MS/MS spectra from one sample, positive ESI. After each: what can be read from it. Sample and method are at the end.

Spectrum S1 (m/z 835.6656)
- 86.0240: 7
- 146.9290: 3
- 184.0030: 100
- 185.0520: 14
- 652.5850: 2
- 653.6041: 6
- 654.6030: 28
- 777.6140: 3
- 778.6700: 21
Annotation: Best ion formula, uncertain: C47H93N2NaO6P+. This scan alone may not settle the call. tR 30.2 min.

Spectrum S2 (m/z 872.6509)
- 83.0240: 5
- 86.0460: 21
- 97.0950: 6
- 124.9610: 4
- 146.9180: 20
- 183.9780: 51
- 296.8760: 4
- 339.2510: 4 [C20H35O4+]
- 405.1070: 7
- 406.0340: 9
- 407.2891: 5
- 427.2620: 100 [C30H35O2+]
- 428.2660: 95
- 488.0770: 4
- 570.3281: 9
- 572.2681: 8
- 614.2260: 4
- 667.6171: 15 [C49H79+]
- 689.6951: 50
- 813.2141: 4
- 813.6400: 97
- 826.6381: 4
Annotation: Best ion formula, uncertain: C50H92NNaO7P+. This scan alone may not settle the call. (p = 0.69). tR 30.2 min.

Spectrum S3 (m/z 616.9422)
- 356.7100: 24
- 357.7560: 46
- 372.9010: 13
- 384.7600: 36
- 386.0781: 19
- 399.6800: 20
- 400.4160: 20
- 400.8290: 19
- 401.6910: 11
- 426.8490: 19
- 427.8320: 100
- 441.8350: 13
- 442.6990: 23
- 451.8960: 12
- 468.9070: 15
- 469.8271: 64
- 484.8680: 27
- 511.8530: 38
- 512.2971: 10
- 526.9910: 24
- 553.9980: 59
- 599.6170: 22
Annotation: Likely inorganic or metal-containing ion. (p = 0.65). tR 30.2 min.

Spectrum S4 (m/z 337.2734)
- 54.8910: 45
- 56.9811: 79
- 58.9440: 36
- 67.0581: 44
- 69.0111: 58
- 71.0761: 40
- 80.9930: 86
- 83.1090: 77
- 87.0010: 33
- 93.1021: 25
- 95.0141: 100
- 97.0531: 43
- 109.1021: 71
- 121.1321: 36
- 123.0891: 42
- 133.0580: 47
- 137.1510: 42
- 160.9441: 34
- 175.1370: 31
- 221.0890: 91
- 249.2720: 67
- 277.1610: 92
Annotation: Best ion formula, uncertain: C21H37O3+. Much of the strong signal is not assigned to this ion. tR 30.2 min.

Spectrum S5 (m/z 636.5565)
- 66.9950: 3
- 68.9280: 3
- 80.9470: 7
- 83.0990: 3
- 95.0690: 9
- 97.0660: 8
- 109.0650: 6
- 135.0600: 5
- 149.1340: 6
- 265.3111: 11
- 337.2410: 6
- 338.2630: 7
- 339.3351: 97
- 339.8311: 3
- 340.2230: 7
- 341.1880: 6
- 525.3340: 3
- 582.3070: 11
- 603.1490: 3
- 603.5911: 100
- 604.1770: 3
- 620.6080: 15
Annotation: Best ion formula, uncertain: C39H74NO5+. Much of the strong signal is not assigned to this ion. tR 30.2 min.

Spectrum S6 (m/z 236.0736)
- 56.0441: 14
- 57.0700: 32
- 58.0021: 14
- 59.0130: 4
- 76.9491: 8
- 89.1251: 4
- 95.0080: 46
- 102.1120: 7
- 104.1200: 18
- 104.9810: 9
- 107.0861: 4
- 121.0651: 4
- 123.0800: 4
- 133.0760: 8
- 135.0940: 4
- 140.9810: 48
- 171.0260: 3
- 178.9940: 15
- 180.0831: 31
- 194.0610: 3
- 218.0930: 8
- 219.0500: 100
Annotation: No confident match or formula. tR 30.2 min.

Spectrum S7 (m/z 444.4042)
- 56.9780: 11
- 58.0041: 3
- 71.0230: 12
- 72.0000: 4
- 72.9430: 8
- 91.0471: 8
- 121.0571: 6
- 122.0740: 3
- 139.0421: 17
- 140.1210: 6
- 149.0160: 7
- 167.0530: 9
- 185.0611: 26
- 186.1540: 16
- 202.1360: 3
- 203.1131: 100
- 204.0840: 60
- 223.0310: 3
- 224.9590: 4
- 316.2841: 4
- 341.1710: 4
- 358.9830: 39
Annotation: Best ion formula, uncertain: C26H54NO4+. This scan alone may not settle the call. Much of the strong signal is not assigned to this ion. tR 30.2 min.

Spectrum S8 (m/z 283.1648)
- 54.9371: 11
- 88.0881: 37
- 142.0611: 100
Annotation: Best ion formula, uncertain: C14H23N2O4+. This scan alone may not settle the call. (p = 0.66). tR 30.2 min.
Ranked candidates for C7H11NO2 [2M+H]+: 1-morpholin-4-ylprop-2-en-1-one, C=CC(=O)N1CCOCC1, p=0.24; something else, p=0.76

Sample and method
Sample origin: Homo sapiens
MS platform: Orbitrap Eclipse
Material: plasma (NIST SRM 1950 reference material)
Method: MS/MS in quadrupole linear ion trap
Project: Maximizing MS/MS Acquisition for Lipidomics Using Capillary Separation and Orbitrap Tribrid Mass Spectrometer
Keywords: lipidomics, nanoLC, tribrid instrument
